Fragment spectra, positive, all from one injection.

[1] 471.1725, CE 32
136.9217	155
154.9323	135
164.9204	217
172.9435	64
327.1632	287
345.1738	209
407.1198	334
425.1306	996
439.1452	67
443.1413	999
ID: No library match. No formula scored well. Mass differences fit C2H4 to 443.1413, C2H6O to 425.1306. Eluted at 697 s.

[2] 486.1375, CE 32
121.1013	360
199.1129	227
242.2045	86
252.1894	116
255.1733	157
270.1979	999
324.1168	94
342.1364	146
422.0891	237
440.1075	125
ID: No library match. No formula scored well. By mass alone: 121.1013 C9H13+. Eluted at 697 s.

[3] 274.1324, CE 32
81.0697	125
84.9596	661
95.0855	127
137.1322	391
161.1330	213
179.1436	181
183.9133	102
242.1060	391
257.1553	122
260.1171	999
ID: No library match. No formula scored well. Mass differences fit CH4O to 242.1060. By mass alone: 137.1322 C10H17+, 95.0855 C7H11+, 81.0697 C6H9+. Eluted at 697 s.

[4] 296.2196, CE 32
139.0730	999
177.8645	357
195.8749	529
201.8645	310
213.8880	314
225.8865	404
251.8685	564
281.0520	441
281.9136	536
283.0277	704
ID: Likely inorganic or metal-containing ion. This scan alone may not settle the call. Estimated probability 0.78. Eluted at 698 s.

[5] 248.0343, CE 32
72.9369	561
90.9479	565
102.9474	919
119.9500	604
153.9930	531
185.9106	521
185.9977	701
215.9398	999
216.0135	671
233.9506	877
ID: Likely inorganic or metal-containing ion. Estimated probability 0.80. The spectrum may be mixed. Eluted at 698 s.

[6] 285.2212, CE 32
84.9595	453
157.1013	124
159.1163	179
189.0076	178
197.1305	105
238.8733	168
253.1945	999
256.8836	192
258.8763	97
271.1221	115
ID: Ion formula probably C20H29O+. Estimated probability 0.51. Eluted at 698 s.
Peaks:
- 253.1945 C19H25+ (loss of CH4O)
- 159.1163 C12H15+ (loss of C8H14O)
- 157.1013 C12H13+ (loss of C8H16O)
Possible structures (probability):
- COC1CCC2(C)C(=CCC3C4CCC(=O)C4(C)CCC32)C1 as [M+H-H2O]+: 14%
- COC1CC2C3CCC(=O)C3(C)CCC2C2(C)CCC3CC312 as [M+H-H2O]+: 9%
- COC1CCC2C3C=CC4=CCC=CC4(C)C3CCC12C as [M+H]+: 5%
- COC1C=C2CC(O)CCC2(C)C2CCC3(C)C(O)CCC3C12 as [M+H-2H2O]+: 4%
- COC1CC2C3CCC(=O)C3(C)CCC2C2(C)CCCC=C12 as [M+H-H2O]+: 3%
- something else: 65%

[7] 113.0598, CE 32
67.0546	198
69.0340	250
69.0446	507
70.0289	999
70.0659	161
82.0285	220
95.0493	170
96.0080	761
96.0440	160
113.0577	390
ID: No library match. No formula scored well. By mass alone: 95.0493 C6H7O+, 82.0285 C4H4NO+, 70.0289 C3H4NO+, 69.0446 C3H5N2+, 69.0340 C4H5O+, 67.0546 C5H7+. The spectrum may be mixed. Eluted at 698 s.

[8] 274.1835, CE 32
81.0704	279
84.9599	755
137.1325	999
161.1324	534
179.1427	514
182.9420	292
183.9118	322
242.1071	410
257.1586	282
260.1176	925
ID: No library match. No formula scored well. By mass alone: 137.1325 C10H17+, 81.0704 C6H9+. Eluted at 699 s.

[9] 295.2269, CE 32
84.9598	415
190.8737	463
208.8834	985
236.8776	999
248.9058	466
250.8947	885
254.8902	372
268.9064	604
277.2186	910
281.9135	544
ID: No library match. No formula scored well. The spectrum may be mixed. Eluted at 699 s.

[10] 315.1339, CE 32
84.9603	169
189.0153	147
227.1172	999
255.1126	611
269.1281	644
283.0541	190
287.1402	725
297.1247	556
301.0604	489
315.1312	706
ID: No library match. No formula scored well. Mass differences fit CO to 287.1402, CH2O2 to 269.1281, C2H4O2 to 255.1126. Eluted at 699 s.

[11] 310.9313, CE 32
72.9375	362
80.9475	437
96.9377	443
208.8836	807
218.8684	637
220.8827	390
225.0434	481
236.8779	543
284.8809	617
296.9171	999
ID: Likely inorganic or metal-containing ion. Estimated probability 0.65. The spectrum may be mixed. Eluted at 699 s.

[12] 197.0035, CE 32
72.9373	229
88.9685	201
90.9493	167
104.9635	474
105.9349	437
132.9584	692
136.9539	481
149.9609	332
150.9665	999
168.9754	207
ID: Likely inorganic or metal-containing ion. Estimated probability 0.80. The spectrum may be mixed. Eluted at 699 s.

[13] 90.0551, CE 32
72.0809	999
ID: Ion formula probably C3H8NO2+. Much of the strong signal is not assigned to this ion. The spectrum may be mixed. Eluted at 699 s.

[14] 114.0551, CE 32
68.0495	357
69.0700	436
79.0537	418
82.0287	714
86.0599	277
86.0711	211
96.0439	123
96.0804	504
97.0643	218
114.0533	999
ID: C5H8NO2+; most likely C5H7NO2 as [M+H]+. No structure assigned. The spectrum may be mixed. Eluted at 701 s.

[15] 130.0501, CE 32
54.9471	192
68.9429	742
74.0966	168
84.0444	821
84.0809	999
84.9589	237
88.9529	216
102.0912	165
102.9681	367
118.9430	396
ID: The ion is C5H8NO3+. This scan alone may not settle the call. Much of the strong signal is not assigned to this ion. The spectrum may be mixed. Eluted at 701 s.

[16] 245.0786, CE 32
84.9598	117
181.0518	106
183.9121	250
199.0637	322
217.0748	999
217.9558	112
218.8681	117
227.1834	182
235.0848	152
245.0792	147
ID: Ion formula probably C12H14NaO4+. This ion alone may not settle the call. Much of the strong signal is not assigned to this ion. The spectrum may be mixed. Eluted at 702 s.

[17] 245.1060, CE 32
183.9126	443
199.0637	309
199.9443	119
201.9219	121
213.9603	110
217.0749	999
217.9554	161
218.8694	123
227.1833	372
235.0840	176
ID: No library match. No formula scored well. Mass differences fit C2H4 to 217.0749, C2H6O to 199.0637. The spectrum may be mixed. Eluted at 702 s.

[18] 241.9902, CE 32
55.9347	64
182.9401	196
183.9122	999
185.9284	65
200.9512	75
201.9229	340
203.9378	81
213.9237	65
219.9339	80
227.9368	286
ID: Likely inorganic or metal-containing ion. Estimated probability 0.80. The spectrum may be mixed. Eluted at 702 s.

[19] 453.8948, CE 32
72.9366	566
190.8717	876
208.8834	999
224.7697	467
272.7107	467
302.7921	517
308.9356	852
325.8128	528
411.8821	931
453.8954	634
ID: Likely inorganic or metal-containing ion. Estimated probability 0.65. Eluted at 702 s.

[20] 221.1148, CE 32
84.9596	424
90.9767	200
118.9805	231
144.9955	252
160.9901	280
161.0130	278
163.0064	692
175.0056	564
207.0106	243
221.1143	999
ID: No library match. No formula scored well. The spectrum may be mixed. Eluted at 703 s.

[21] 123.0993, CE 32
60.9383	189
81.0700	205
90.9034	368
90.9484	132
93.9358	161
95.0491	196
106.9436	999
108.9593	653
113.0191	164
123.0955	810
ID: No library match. No formula scored well. The spectrum may be mixed. Eluted at 703 s.

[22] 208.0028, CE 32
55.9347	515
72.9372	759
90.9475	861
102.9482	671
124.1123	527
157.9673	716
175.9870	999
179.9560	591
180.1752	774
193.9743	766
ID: Likely inorganic or metal-containing ion. Estimated probability 0.65. The spectrum may be mixed. Eluted at 703 s.

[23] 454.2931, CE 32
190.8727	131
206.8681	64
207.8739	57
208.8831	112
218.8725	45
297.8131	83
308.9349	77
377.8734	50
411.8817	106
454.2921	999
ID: Ion formula probably C21H45NO7P+. The spectrum may be mixed. Eluted at 704 s.

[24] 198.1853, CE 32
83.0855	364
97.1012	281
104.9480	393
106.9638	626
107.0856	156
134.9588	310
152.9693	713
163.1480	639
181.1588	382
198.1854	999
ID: Ion formula probably C12H24NO+. Estimated probability 0.56. Eluted at 704 s.
Peaks:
- 198.1854 precursor
- 181.1588 C12H21O+ (loss of NH3)
- 163.1480 C12H19+ (loss of H2O + NH3)
- 107.0856 C8H11+ (loss of C4H13NO)
- 97.1012 C7H13+ (loss of C5H11NO)
- 83.0855 C6H11+ (loss of C6H13NO)

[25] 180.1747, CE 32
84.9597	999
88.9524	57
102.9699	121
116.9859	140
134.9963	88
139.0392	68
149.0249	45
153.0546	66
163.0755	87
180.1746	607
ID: Ion formula probably C12H22N+. Much of the strong signal is not assigned to this ion. The spectrum may be mixed. Eluted at 704 s.

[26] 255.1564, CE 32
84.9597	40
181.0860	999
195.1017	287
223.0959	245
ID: Ion formula probably C12H24NaO4+. The call may need more than this one scan. Much of the strong signal is not assigned to this ion. The spectrum may be mixed. Eluted at 704 s.

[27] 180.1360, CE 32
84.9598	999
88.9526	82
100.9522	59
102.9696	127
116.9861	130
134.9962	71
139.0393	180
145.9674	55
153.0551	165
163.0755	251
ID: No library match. No formula scored well. The spectrum may be mixed. Eluted at 705 s.

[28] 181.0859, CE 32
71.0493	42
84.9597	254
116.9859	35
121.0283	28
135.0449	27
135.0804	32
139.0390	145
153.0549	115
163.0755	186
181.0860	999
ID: The ion is C10H13O3+. May be an in-source fragment. Estimated probability 1.00. The spectrum may be mixed. Eluted at 705 s.
Peaks:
- 181.0860 precursor
- 163.0755 C10H11O2+ (loss of H2O)
- 153.0549 C8H9O3+ (loss of C2H4)
- 139.0390 C7H7O3+ (loss of C3H6)
- 135.0804 C9H11O+ (loss of CH2O2)
- 135.0449 C8H7O2+ (loss of C2H6O)
- 121.0283 C7H5O2+ (loss of C3H8O)
- 71.0493 C4H7O+ (loss of C6H6O2)

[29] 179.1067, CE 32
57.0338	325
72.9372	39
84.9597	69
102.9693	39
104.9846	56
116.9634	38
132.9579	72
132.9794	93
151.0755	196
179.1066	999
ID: C11H15O2+; most likely C11H14O2 as [M+H]+. No structure assigned. Estimated probability 0.89. The spectrum may be mixed. Eluted at 705 s.
Peaks:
- 179.1066 precursor
- 151.0755 C9H11O2+ (loss of C2H4)
- 57.0338 C3H5O+ (loss of C8H10O)
Possible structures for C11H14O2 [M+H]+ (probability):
- 1-(4-ethoxyphenyl)propan-1-one, CCOc1ccc(C(=O)CC)cc1: 19%
- something else: 81%

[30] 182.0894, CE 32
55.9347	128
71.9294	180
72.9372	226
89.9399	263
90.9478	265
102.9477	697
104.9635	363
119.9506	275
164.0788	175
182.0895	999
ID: The ion is C10H13O3+. What was isolated is the M+1 isotope of that ion. The spectrum may be mixed. Eluted at 705 s.

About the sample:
Species: Homo sapiens
MS platform: Thermo Q Exactive HF-X Orbitrap
Study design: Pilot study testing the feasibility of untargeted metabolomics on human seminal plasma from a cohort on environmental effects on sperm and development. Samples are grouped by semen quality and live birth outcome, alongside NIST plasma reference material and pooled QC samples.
Run type: standard
Material: NIST SRM 1950 blood plasma
This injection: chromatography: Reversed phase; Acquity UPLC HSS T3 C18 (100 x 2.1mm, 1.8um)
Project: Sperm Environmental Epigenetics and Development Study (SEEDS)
